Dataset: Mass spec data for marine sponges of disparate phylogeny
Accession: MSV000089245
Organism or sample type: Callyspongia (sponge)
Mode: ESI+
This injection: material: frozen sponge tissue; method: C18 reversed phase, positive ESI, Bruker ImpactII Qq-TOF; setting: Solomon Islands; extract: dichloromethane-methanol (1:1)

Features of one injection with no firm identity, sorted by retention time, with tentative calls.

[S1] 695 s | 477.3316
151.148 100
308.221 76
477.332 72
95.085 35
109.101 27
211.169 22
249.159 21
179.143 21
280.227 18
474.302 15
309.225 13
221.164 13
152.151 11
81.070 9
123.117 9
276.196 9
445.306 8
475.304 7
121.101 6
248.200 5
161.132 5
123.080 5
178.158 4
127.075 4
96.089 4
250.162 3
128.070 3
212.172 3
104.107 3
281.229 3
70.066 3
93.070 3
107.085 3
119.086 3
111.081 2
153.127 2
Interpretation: Tentative composition C30H46NaO3+. Another ion of the same compound would help confirm this.
Peaks:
477.332: precursor
445.306: C29H42NaO2+ loss of CH4O
211.169: C13H23O2+
179.143: C12H19O+
161.132: C12H17+
151.148: C11H19+
123.117: C9H15+
123.080: C8H11O+
121.101: C9H13+
109.101: C8H13+
95.085: C7H11+
81.070: C6H9+

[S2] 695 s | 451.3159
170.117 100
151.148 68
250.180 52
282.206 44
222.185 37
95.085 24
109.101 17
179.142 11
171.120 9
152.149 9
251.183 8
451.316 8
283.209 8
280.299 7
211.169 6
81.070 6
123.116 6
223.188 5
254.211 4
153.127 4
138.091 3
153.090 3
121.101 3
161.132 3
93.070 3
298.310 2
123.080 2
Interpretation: Tentative composition C25H43N2O5+.
Peaks:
451.316: precursor
282.206: C16H28NO3+
280.299: C19H38N+
254.211: C15H28NO2+
250.180: C15H24NO2+
222.185: C14H24NO+
211.169: C13H23O2+
179.142: C12H19O+
170.117: C9H16NO2+
153.127: C10H17O+
151.148: C11H19+
123.116: C9H15+
109.101: C8H13+
95.085: C7H11+
81.070: C6H9+

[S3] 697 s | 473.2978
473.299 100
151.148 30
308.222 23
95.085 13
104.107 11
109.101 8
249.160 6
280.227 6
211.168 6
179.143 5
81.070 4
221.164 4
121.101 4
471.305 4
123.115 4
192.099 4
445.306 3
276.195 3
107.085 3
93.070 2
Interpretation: Small ions: 151.148 C11H19+, 121.101 C9H13+, 109.101 C8H13+, 107.085 C8H11+, 104.107 C5H14NO+, 95.085 C7H11+, 93.070 C7H9+, 81.070 C6H9+. Candidate ion formulas, none certain: C27H41N2O5+ 0.08. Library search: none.

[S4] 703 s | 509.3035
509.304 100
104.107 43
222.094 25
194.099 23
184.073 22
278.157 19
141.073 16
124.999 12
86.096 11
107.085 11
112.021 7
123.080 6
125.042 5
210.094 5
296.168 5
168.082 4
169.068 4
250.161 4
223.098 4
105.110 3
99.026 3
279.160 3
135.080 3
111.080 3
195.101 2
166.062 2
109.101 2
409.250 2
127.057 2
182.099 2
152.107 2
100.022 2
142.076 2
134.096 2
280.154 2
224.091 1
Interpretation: Small ions: 109.101 C8H13+, 107.085 C8H11+, 104.107 C5H14NO+, 86.096 C5H12N+. Candidate ion formulas, none certain: C27H45N2O5S+ 0.30. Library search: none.

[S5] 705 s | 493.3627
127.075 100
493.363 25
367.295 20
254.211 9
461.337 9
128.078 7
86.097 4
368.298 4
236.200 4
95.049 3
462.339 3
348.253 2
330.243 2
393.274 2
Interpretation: Ion C28H49N2O5+, likely [M+H]+ of C28H48N2O5; structure open.
Peaks:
493.363: precursor
461.337: C27H45N2O4+ loss of CH4O
367.295: C21H39N2O3+
254.211: C15H28NO2+
127.075: C7H11O2+
86.097: C5H12N+

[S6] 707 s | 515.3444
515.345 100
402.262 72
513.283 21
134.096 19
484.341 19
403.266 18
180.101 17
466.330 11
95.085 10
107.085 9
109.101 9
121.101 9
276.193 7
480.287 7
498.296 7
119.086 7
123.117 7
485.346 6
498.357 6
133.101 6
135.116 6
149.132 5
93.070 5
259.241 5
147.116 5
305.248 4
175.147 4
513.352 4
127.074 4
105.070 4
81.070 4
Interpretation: Small ions: 149.132 C11H17+, 147.116 C11H15+, 135.116 C10H15+, 134.096 C9H12N+, 133.101 C10H13+, 123.117 C9H15+, 121.101 C9H13+, 119.086 C9H11+, 109.101 C8H13+, 107.085 C8H11+, 105.070 C8H9+, 95.085 C7H11+, 93.070 C7H9+, 81.070 C6H9+. Formula: undetermined. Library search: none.

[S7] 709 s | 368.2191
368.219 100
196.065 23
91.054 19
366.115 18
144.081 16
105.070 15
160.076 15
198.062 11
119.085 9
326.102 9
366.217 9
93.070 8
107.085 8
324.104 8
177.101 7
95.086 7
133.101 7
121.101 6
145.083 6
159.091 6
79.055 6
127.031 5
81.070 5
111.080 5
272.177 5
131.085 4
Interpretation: Composition C21H31NNaO3+; not identified further. Another ion of the same compound would help confirm this.
Peaks:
368.219: precursor
272.177: C18H24O2+•
160.076: C10H10NO+
144.081: C10H10N+
133.101: C10H13+
131.085: C10H11+
121.101: C9H13+
119.085: C9H11+
111.080: C7H11O+
107.085: C8H11+
105.070: C8H9+
95.086: C7H11+
93.070: C7H9+
91.054: C7H7+
81.070: C6H9+
79.055: C6H7+

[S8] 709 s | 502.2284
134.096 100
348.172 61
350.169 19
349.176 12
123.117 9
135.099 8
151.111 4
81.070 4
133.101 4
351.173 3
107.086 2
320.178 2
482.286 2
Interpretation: Small ions: 134.096 C9H12N+, 123.117 C9H15+. Formula: undetermined. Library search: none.

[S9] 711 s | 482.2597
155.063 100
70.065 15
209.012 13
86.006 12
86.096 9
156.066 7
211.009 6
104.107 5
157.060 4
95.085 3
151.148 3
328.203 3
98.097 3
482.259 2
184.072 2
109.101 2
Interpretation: Small ions: 86.096 C5H12N+, 70.065 C4H8N+. Formula: undetermined. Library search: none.

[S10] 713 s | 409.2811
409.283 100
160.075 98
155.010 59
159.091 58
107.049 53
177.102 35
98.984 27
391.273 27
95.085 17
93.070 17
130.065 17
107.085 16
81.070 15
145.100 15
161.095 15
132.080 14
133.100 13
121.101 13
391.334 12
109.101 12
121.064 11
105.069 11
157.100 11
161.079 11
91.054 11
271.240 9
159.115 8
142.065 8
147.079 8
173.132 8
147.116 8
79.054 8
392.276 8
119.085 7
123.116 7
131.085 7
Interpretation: Small ions: 173.132 C13H17+, 159.091 C10H11N2+, 157.100 C12H13+, 147.116 C11H15+, 145.100 C11H13+, 142.065 C10H8N+, 133.100 C10H13+, 132.080 C9H10N+, 131.085 C10H11+, 130.065 C9H8N+, 123.116 C9H15+, 121.101 C9H13+, 119.085 C9H11+, 109.101 C8H13+, 107.085 C8H11+, 105.069 C8H9+, 95.085 C7H11+, 93.070 C7H9+, 91.054 C7H7+, 81.070 C6H9+, 79.054 C6H7+. Formula: undetermined. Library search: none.

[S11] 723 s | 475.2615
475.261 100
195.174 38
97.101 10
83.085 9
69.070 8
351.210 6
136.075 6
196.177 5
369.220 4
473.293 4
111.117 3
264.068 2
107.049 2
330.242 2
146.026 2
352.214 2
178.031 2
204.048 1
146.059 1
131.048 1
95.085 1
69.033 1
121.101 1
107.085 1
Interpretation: Candidate ion formulas, none certain: C26H39N2O4S+ 0.51. If right, neutral C26H38N2O4S, [M+H]+. Under C26H39N2O4S+: fragments: 369.220 C19H33N2O3S+, 351.210 C19H31N2O2S+, 330.242 C21H32NO2+, 264.068 C13H14NO3S+, 195.174 C13H23O+, 178.031 C9H8NOS+, 146.026 C5H8NO2S+, 136.075 C8H10NO+, 111.117 C8H15+, 107.049 C7H7O+, 97.101 C7H13+, 83.085 C6H11+, 69.070 C5H9+. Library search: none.

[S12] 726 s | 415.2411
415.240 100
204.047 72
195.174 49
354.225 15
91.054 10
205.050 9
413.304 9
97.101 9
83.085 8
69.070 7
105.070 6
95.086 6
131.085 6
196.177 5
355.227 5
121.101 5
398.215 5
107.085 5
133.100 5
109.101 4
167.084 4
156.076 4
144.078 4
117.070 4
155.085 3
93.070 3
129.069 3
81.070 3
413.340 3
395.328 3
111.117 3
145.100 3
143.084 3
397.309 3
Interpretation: Small ions: 156.076 C6H10N3O2+, 133.100 C10H13+, 131.085 C10H11+, 121.101 C9H13+, 109.101 C8H13+, 107.085 C8H11+, 105.070 C8H9+, 97.101 C7H13+, 95.086 C7H11+, 91.054 C7H7+, 83.085 C6H11+, 69.070 C5H9+. Candidate ion formulas, none certain: C24H35N2O2S+ 0.27. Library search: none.

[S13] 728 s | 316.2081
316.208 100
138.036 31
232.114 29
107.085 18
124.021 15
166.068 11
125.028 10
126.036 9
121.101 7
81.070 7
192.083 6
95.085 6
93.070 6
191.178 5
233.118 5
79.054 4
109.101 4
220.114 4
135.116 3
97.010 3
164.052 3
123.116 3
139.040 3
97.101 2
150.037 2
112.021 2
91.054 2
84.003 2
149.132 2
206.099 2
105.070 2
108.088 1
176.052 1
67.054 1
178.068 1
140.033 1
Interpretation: Tentative composition C20H30NS+.
Peaks:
316.208: precursor
232.114: C14H18NS+ loss of C6H12
220.114: C13H18NS+ loss of C7H12
206.099: C12H16NS+
192.083: C11H14NS+
191.178: C14H23+
176.052: C10H10NS+
166.068: C9H12NS+
164.052: C9H10NS+
150.037: C8H8NS+
149.132: C11H17+
138.036: C7H8NS+
135.116: C10H15+
126.036: C6H8NS+
125.028: C6H7NS+•
124.021: C6H6NS+
123.116: C9H15+
121.101: C9H13+
112.021: C5H6NS+
109.101: C8H13+
107.085: C8H11+
105.070: C8H9+
97.101: C7H13+
97.010: C5H5S+
95.085: C7H11+
93.070: C7H9+
91.054: C7H7+
81.070: C6H9+
79.054: C6H7+
67.054: C5H7+

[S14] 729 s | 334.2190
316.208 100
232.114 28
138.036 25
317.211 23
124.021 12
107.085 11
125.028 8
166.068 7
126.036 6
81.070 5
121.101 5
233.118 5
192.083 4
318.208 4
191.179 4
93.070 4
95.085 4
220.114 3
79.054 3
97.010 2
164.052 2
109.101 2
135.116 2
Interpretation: Tentative composition C20H32NOS+.
Peaks:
316.208: C20H30NS+ loss of H2O
232.114: C14H18NS+
192.083: C11H14NS+
191.179: C14H23+
166.068: C9H12NS+
138.036: C7H8NS+
126.036: C6H8NS+
124.021: C6H6NS+
121.101: C9H13+
107.085: C8H11+
81.070: C6H9+

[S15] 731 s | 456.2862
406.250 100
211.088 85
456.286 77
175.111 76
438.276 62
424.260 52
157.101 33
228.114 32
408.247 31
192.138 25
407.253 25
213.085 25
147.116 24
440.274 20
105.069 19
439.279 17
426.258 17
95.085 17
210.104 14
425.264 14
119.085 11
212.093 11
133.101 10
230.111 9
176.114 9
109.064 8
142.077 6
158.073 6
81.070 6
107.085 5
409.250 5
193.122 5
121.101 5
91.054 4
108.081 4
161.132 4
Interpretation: Tentative composition C25H43ClNO4+.
Peaks:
456.286: precursor
438.276: C25H41ClNO3+ loss of H2O
424.260: C24H39ClNO3+ loss of CH4O
406.250: C24H37ClNO2+ loss of CH6O2
228.114: C12H19ClNO+
211.088: C12H16ClO+
210.104: C12H17ClN+
193.122: C12H17O2+
192.138: C12H18NO+
175.111: C12H15O+
161.132: C12H17+
158.073: C8H13ClN+
157.101: C12H13+
147.116: C11H15+
133.101: C10H13+
121.101: C9H13+
119.085: C9H11+
109.064: C7H9O+
108.081: C7H10N+
107.085: C8H11+
105.069: C8H9+
95.085: C7H11+
91.054: C7H7+
81.070: C6H9+

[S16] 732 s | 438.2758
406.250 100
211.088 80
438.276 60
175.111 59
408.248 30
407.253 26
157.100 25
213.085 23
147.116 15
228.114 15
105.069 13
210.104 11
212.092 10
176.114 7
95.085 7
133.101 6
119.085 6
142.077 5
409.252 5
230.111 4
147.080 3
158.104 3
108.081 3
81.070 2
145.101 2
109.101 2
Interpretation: Ion C25H41ClNO3+, likely [M+H]+ of C25H40ClNO3; structure open. Likely class: Prenol lipids.
Peaks:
438.276: precursor
406.250: C24H37ClNO2+ loss of CH4O
228.114: C12H19ClNO+
211.088: C12H16ClO+
210.104: C12H17ClN+
175.111: C12H15O+
157.100: C12H13+
147.116: C11H15+
133.101: C10H13+
119.085: C9H11+
105.069: C8H9+
95.085: C7H11+
